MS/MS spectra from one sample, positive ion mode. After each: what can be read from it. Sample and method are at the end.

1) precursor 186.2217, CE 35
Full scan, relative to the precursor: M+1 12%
(186.221, 1000)[C12H28N+ (precursor)]  (181.058, 71)  (181.047, 59)  (130.159, 562)[C8H20N+ loss of C4H8]  (121.966, 78)  (104.992, 815)  (103.955, 70)  (91.940, 53)  (74.096, 305)[C4H12N+ loss of C8H16]  (67.886, 64)  (62.929, 251)  (57.070, 730)[C4H9+ loss of C8H19N]  (41.038, 339)[C3H5+ loss of C9H23N]
Call: The ion is C12H28N+. RT 11.2 min.

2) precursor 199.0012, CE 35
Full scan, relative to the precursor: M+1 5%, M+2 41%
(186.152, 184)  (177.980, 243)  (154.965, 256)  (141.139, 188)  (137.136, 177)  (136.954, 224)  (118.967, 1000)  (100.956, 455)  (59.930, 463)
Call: Likely inorganic or metal-containing ion. RT 11.2 min.

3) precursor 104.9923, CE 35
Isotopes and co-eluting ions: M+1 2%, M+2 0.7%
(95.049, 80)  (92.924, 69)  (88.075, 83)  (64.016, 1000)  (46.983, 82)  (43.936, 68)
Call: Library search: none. Formula: undetermined. RT 11.2 min.

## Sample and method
Sample origin: Homo sapiens
Acquired on: Thermo Orbitrap Fusion Lumos Tribrid
This injection: material: CAR-T cells; health: leukemia, short-term responder to CD19 CAR T therapy; treatment: rapamycin (mTOR inhibitor); method: HILIC positive mode; outcome: Short term responders
Data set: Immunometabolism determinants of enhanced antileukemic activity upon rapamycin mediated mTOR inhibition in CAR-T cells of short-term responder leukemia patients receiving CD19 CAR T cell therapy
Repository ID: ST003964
